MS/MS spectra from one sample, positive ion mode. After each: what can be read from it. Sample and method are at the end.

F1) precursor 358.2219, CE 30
88.112: 100% <C5H14N+>, 108.997: 36%, 113.004: 41%, 123.116: 47% <C9H15+>, 131.121: 39%, 144.102: 84% <C7H14NO2+>, 145.102: 36%, 180.062: 34%, 189.831: 34%
Interpretation: Ion formula probably C18H32NO6+. Likely class: Fatty Acyls. This scan alone may not settle the call. The spectrum may be mixed. RT = 1.3 min

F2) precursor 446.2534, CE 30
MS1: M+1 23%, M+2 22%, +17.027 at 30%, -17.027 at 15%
60.080: 4%, 69.033: 5% <C4H5O+>, 88.112: 7%, 99.044: 6% <C5H7O2+>, 107.085: 3%, 113.060: 5% <C6H9O2+>, 119.085: 100% <C9H11+>, 129.055: 5% <C6H9O3+>, 133.102: 4%, 135.080: 38% <C9H11O+>, 147.065: 5% <C6H11O4+>, 232.861: 4%, 281.138: 7% <C15H21O5+>
Interpretation: Ion C25H36NO6+, likely [M+NH4]+ of C25H32O6; structure open. RT = 1.3 min.
Ranked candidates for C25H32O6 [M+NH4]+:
Cc1ccc(C2OC(C(O)CO)C3OC(c4ccc(C)c(C)c4)OC(C)C3O2)cc1C, p=13%
Cc1ccc(C2OC3COC(c4ccc(C(C)C)cc4)OC3C(C(O)CO)O2)cc1C, p=9%
Cc1ccc(C2OCC3OC(c4ccc(C(C)C)cc4)OC(C(O)CO)C3O2)cc1C, p=5%
none of these, p=73%

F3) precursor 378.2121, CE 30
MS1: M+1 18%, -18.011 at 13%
59.049: 42% <C3H7O+>, 71.049: 32% <C4H7O+>, 97.065: 50% <C6H9O+>, 99.044: 100% <C5H7O2+>, 101.059: 45% <C5H9O2+>, 103.076: 31% <C5H11O2+>, 109.102: 38% <C8H13+>, 113.059: 39% <C6H9O2+>, 115.075: 40% <C6H11O2+>, 137.096: 41% <C9H13O+>, 142.100: 38%, 186.134: 37%
Interpretation: Ion formula probably C17H32NO8+. RT = 1.3 min

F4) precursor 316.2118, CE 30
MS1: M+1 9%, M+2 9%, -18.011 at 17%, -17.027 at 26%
102.091: 71% <C5H12NO+>, 111.044: 14% <C6H7O2+>, 117.933: 10%, 123.117: 22% <C9H15+>, 140.892: 10%, 176.092: 12% <C7H14NO4+>, 216.123: 37% <C10H18NO4+>, 316.211: 100% <C16H30NO5+ (precursor)>
Interpretation: [M+H]+ of C16H29NO5; best candidate, uncertain: COC(=O)CCC(=O)OCCN1C(C)(C)CC(O)CC1(C)C. RT = 1.3 min.
Ranked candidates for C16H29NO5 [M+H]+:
COC(=O)CCC(=O)OCCN1C(C)(C)CC(O)CC1(C)C, p=59%
C=C(CC(=O)OC)OOCCN1C(C)(C)CC(O)CC1(C)C, p=7%
COC(=O)CCC(=O)OCCN1C(C)(C)CCC(O)C1(C)C, p=5%
none of these, p=29%

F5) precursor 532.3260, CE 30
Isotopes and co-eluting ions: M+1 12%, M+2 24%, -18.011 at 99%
88.112: 12% <C5H14N+>, 100.112: 11% <C6H14N+>, 118.086: 18% <C5H12NO2+>, 118.122: 100% <C6H16NO+>, 119.086: 7% <C9H11+>, 182.953: 6% <C4NaO7+>, 307.053: 7%, 316.336: 6%
Interpretation: Ion formula probably C28H47NNaO7+. Another ion of the same compound would help confirm this. RT = 1.3 min

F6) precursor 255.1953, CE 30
95.086: 56% <C7H11+>, 97.064: 49% <C6H9O+>, 109.101: 47% <C8H13+>, 111.044: 100% <C6H7O2+>, 121.100: 66% <C9H13+>, 123.081: 53% <C8H11O+>, 149.134: 51%, 167.107: 57% <C10H15O2+ (loss of C5H12O)>, 167.144: 52% <C11H19O+ (loss of C4H8O2)>, 191.178: 64%, 195.137: 55% <C12H19O2+ (loss of C3H8O)>, 215.961: 50%, 237.185: 61% <C15H25O2+ (loss of H2O)>
Interpretation: Ion C15H27O3+, likely [M+H]+ of C15H26O3; structure open. The spectrum may be mixed. RT = 1.3 min.
Ranked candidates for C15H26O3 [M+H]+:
3-decylidene-4-hydroxy-5-methyloxolan-2-one, CCCCCCCCCC=C1C(=O)OC(C)C1O, p=6%
5-hexyl-2-hydroxy-2-pentyluran-3-one, CCCCCCC1=CC(=O)C(O)(CCCCC)O1, p=4%
CCC(C)CCCCCCC1=CC(CO)OC1=O (in silico), p=4%
none of these, p=86%

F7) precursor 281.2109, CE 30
57.033: 12% <C3H5O+>, 61.028: 10% <C2H5O2+>, 69.034: 24% <C4H5O+>, 83.049: 19% <C5H7O+>, 85.028: 9% <C4H5O2+>, 91.039: 13% <C3H7O3+>, 104.992: 19%, 107.085: 28% <C8H11+>, 111.044: 13% <C6H7O2+>, 113.060: 9% <C6H9O2+>, 129.054: 8% <C6H9O3+>, 133.065: 13% <C9H9O+>, 135.080: 100% <C9H11O+>, 281.211: 10% <C17H29O3+ (precursor)>
Interpretation: Ion formula probably C17H29O3+. The spectrum may be mixed. RT = 1.3 min.
Ranked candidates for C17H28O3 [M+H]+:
Dihydropanaxacol, CCCCCCCC(O)C(O)CC#CC#CC(O)CC, p=12%
none of these, p=88%

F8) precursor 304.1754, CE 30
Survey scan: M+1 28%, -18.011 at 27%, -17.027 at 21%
99.044: 29% <C5H7O2+>, 113.060: 35% <C6H9O2+>, 149.024: 100% <C8H5O3+>, 230.117: 28%, 288.880: 23%, 296.894: 25%
Interpretation: Ion formula probably C14H26NO6+. This scan alone may not settle the call. RT = 1.3 min

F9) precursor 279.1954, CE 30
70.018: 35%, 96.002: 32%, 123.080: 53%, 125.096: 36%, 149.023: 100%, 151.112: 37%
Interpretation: Ion formula probably C17H27O3+. The spectrum may be mixed. RT = 1.3 min

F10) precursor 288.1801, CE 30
88.076: 49% <C4H10NO+>, 106.086: 100% <C4H12NO2+>, 109.101: 30% <C8H13+>, 113.060: 32% <C6H9O2+>, 116.132: 21%
Interpretation: Ion formula probably C14H26NO5+. The spectrum may be mixed. RT = 1.3 min

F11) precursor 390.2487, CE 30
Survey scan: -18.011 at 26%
74.097: 60% <C4H12N+>, 85.064: 46% <C5H9O+>, 88.112: 100% <C5H14N+>, 95.085: 46% <C7H11+>, 125.049: 46%, 169.087: 44% <C12H11N+•>
Interpretation: Ion formula probably C19H36NO7+. Another ion of the same compound would help confirm this. RT = 1.3 min

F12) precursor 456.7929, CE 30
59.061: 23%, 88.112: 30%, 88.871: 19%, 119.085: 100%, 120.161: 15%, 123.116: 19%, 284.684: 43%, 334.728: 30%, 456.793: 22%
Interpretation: By mass alone: 123.116 C9H15+, 119.085 C9H11+, 88.112 C5H14N+, 59.061 C2H7N2+. The spectrum may be mixed. RT = 1.3 min

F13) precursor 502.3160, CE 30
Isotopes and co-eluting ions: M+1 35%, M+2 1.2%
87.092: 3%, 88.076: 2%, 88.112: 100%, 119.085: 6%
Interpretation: By mass alone: 119.085 C9H11+, 88.112 C5H14N+. RT = 1.3 min

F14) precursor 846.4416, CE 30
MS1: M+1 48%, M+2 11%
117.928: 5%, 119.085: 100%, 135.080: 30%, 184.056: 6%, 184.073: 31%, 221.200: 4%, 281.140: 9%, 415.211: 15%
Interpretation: By mass alone: 135.080 C9H11O+, 119.085 C9H11+. RT = 1.3 min

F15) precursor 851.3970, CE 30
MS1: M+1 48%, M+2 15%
184.073: 4%, 437.193: 100% <C24H30NaO6+>, 438.197: 5%
Interpretation: Ion formula probably C48H60NaO12+. RT = 1.3 min

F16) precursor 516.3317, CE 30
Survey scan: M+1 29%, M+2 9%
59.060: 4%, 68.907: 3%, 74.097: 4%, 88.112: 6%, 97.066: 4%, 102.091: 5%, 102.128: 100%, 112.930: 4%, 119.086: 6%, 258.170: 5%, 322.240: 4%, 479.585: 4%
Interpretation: By mass alone: 119.086 C9H11+, 102.128 C6H16N+, 88.112 C5H14N+. RT = 1.3 min

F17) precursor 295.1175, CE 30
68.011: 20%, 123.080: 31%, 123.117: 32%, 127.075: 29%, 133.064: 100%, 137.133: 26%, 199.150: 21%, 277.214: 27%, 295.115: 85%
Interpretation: Losses from the precursor: C6H10O5 to 133.064. By mass alone: 127.075 C7H11O2+, 123.080 C8H11O+. The spectrum may be mixed. RT = 1.3 min

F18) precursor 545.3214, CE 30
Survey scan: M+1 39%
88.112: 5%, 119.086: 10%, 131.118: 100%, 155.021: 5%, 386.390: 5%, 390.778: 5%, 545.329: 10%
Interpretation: By mass alone: 131.118 C6H15N2O+, 88.112 C5H14N+. RT = 1.3 min

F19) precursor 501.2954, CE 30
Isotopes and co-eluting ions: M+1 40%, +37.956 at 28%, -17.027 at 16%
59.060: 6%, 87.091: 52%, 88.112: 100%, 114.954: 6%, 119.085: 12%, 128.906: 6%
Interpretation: Ranked ion formulas (unconfirmed): C28H41N2O6+ (score 0.72, explains 83%). Under C28H41N2O6+: fragments: 119.085 C9H11+, 88.112 C5H14N+, 87.091 C4H11N2+, 59.060 C2H7N2+. RT = 1.3 min

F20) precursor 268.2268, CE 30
126.167: 47%, 137.867: 39%, 192.174: 100% <C13H22N+ (loss of C3H8O2)>, 250.217: 88% <C16H28NO+ (loss of H2O)>, 268.226: 52% <C16H30NO2+ (precursor)>
Interpretation: Ion formula probably C16H30NO2+. The spectrum may be mixed. RT = 1.3 min

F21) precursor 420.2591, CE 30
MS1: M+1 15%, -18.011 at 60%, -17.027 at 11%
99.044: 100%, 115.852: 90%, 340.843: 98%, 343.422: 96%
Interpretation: Ion formula probably C20H38NO8+. This scan alone may not settle the call. Some main peaks are unassigned, so the spectrum may be mixed. RT = 1.3 min

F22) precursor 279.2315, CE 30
50.015: 33% <C4H2+•>, 57.069: 37% <C4H9+>, 109.102: 41% <C8H13+>, 123.080: 70% <C8H11O+>, 149.024: 100%, 151.111: 36% <C10H15O+>, 223.077: 54%, 276.026: 34%, 279.231: 61% <C18H31O2+ (precursor)>
Interpretation: Ion formula C18H31O2+; adduct and structure open. Another ion of the same compound would help confirm this. The spectrum may be mixed. RT = 1.3 min

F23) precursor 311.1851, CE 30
56.063: 47%, 69.070: 54% <C5H9+>, 109.100: 99% <C8H13+>, 111.080: 83% <C7H11O+>, 111.116: 53% <C8H15+>, 123.116: 100% <C9H15+>, 149.132: 66% <C11H17+>, 153.128: 85% <C10H17O+>, 210.188: 51%, 232.108: 53% <C14H16O3+•>
Interpretation: Ion formula probably C17H27O5+. The spectrum may be mixed. RT = 1.3 min.
Ranked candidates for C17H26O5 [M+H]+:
6-methyldec-5-en-5-yloxyperoxyperoxybenzene, CCCCC(C)=C(CCCC)OOOOOc1ccccc1, p=10%
none of these, p=90%

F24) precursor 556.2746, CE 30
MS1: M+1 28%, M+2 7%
81.070: 14% <C6H9+>, 83.086: 3%, 99.080: 3%, 127.039: 3%, 153.091: 6% <C9H13O2+>, 155.107: 3%, 225.112: 100% <C12H17O4+>, 226.114: 3%, 395.206: 8% <C21H31O7+>, 467.230: 13% <C27H33NO6+•>
Interpretation: Ion C27H42NO11+, likely [M+NH4]+ of C27H38O11; structure open. RT = 1.3 min.
Ranked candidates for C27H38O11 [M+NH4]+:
C=CC(=O)OCC(CC)(COCCC(=O)OCC(CC)(COC(=O)C=C)COC(=O)C=C)COC(=O)C=C, p=46%
C=CC(=O)OCCC(=O)OCC(CC)(COCC(CC)(COC(=O)C=C)COC(=O)C=C)COC(=O)C=C (in silico), p=4%
none of these, p=50%

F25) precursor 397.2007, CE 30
88.112: 9%, 102.092: 7%, 119.085: 100% <C9H11+>, 123.117: 9% <C9H15+>, 164.829: 6%, 169.087: 7%, 335.186: 7%, 347.750: 11%
Interpretation: Ion formula probably C24H29O5+. The spectrum may be mixed. RT = 1.3 min

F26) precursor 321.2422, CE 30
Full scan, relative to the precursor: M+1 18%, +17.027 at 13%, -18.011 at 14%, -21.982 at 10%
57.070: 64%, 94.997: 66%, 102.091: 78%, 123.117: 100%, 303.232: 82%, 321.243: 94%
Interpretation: Ion formula C20H33O3+; adduct and structure open. RT = 1.3 min

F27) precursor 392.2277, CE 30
85.064: 35% <C5H9O+>, 88.112: 100% <C5H14N+>, 97.065: 62% <C6H9O+>, 99.044: 53% <C5H7O2+>, 101.059: 42% <C5H9O2+>, 102.091: 46% <C5H12NO+>, 109.101: 49% <C8H13+>, 113.060: 56% <C6H9O2+>, 123.118: 42%, 129.090: 36% <C7H13O2+>, 149.023: 84% <C8H5O3+>
Interpretation: Ion formula probably C18H34NO8+. This scan alone may not settle the call. The spectrum may be mixed. RT = 1.3 min

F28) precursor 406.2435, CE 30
52.987: 53%, 69.038: 53%, 88.112: 94% <C5H14N+>, 306.170: 100% <C17H24NO4+>
Interpretation: Ion formula probably C19H36NO8+. This scan alone may not settle the call. The spectrum may be mixed. RT = 1.3 min

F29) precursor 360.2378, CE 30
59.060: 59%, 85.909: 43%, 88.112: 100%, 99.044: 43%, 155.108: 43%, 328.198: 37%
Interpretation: Ion formula probably C18H34NO6+. This scan alone may not settle the call. The spectrum may be mixed. RT = 1.3 min

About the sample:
Sample origin: Caenorhabditis elegans
Instrument: Thermo Orbitrap ID-X Tribrid
Genotype: osm-8(dr170) mutant
Medium: NGM plates with OP50, 51 mM NaCl
Method: positive mode lipidomics, C18
Time: day 1 adult
Material: whole worms (day 1 adults)
This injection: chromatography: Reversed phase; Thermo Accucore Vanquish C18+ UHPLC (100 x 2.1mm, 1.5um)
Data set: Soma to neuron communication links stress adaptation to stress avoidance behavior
